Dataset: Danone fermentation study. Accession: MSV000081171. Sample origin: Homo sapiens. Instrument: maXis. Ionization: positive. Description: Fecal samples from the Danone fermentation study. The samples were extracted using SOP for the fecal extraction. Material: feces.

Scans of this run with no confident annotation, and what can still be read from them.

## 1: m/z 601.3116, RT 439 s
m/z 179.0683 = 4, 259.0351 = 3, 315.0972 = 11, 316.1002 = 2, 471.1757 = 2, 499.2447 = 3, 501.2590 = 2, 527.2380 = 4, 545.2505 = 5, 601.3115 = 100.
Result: Likely formula C28H51O10P ([M+Na]+, ion C28H51NaO10P+).
Peak formulas, by exact mass: 179.0683 C8H12NaO3+; 471.1757 C20H33NaO9P+; 527.2380 C24H41NaO9P+ (loss of C4H10O); 545.2505 C24H43NaO10P+ (loss of C4H8); 601.3115 C28H51NaO10P+ precursor

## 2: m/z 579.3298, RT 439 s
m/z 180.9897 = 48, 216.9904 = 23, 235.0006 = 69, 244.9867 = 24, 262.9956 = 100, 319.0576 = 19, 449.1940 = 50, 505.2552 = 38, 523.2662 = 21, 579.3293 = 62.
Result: Ion formula probably C28H52O10P+.
Peak formulas, by exact mass: 180.9897 C4H6O6P+; 216.9904 C7H6O6P+; 235.0006 C7H8O7P+; 449.1940 C20H34O9P+; 505.2552 C24H42O9P+ (loss of C4H10O); 523.2662 C24H44O10P+ (loss of C4H8); 579.3293 C28H52O10P+ precursor

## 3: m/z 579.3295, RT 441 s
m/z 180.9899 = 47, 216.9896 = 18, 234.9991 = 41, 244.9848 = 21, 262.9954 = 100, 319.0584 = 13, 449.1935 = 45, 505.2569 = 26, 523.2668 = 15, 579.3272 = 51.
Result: Ion formula probably C28H52O10P+.
Peak formulas, by exact mass: 180.9899 C4H6O6P+; 216.9896 C7H6O6P+; 234.9991 C7H8O7P+; 244.9848 C8H6O7P+; 262.9954 C8H8O8P+; 449.1935 C20H34O9P+; 505.2569 C24H42O9P+ (loss of C4H10O); 523.2668 C24H44O10P+ (loss of C4H8); 579.3272 C28H52O10P+ precursor

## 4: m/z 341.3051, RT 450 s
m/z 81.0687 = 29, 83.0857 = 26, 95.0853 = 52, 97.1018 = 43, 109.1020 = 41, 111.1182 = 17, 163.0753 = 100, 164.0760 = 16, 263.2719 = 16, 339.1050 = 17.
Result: Composition C21H41O3+; not identified further. This scan alone may not settle the call.

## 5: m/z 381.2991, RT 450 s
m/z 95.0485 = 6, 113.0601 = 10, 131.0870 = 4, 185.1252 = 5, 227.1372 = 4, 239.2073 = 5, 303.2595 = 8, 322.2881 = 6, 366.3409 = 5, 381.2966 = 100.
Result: Composition C21H42NaO4+; not identified further. Another ion of the same compound would help confirm this.

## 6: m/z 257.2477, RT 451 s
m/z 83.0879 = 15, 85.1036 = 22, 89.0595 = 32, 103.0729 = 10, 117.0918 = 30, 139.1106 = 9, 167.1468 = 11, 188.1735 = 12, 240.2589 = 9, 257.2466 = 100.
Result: Likely formula C16H32O2 ([M+H]+, ion C16H33O2+).

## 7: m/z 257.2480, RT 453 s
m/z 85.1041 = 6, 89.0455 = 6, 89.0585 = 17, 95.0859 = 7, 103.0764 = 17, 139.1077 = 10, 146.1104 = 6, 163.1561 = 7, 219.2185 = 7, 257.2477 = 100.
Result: Composition C16H33O2+; not identified further.

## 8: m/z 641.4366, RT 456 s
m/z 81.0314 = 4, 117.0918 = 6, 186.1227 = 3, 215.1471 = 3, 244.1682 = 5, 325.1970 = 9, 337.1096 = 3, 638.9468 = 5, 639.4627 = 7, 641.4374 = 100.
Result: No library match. No confident formula. Small ions: 117.0918 C6H13O2+.

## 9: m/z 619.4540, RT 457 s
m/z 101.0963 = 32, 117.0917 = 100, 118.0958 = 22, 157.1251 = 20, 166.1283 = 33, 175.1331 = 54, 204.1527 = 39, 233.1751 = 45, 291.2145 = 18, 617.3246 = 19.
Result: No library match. No confident formula. Small ions: 117.0917 C6H13O2+, 101.0963 C6H13O+.

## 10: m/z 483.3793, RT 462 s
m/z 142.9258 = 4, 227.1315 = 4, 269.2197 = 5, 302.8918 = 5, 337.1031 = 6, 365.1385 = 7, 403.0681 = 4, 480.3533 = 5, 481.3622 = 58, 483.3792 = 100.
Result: Ion formula probably C30H52NaO3+. This scan alone may not settle the call.

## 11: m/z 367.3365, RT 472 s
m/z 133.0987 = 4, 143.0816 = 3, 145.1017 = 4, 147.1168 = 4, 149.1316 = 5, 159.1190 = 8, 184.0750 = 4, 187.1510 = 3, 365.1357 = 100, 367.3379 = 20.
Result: Composition C27H43+; not identified further. This scan alone may not settle the call. Much of the strong signal is not assigned to this ion.

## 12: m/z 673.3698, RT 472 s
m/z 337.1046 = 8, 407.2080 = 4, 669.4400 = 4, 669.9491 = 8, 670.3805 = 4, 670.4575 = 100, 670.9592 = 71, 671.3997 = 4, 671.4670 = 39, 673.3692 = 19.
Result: Ion formula probably C39H54NaO8+. Another ion of the same compound would help confirm this. Much of the strong signal is not assigned to this ion.

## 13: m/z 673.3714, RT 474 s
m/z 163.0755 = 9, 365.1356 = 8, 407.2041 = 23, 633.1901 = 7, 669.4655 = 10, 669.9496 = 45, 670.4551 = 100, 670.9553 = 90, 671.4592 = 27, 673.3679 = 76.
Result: Ion formula probably C39H54NaO8+. Another ion of the same compound would help confirm this. Much of the strong signal is not assigned to this ion.

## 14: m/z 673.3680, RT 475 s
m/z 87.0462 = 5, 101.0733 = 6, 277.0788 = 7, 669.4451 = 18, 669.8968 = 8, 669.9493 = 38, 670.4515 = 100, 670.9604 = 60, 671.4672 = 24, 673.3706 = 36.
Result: Ion formula probably C39H54NaO8+. Another ion of the same compound would help confirm this. Much of the strong signal is not assigned to this ion.

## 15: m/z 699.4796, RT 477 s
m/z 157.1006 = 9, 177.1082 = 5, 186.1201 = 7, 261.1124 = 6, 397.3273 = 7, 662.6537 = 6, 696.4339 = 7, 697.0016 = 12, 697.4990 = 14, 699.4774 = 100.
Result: Ion formula probably C40H68NaO8+. Another ion of the same compound would help confirm this.
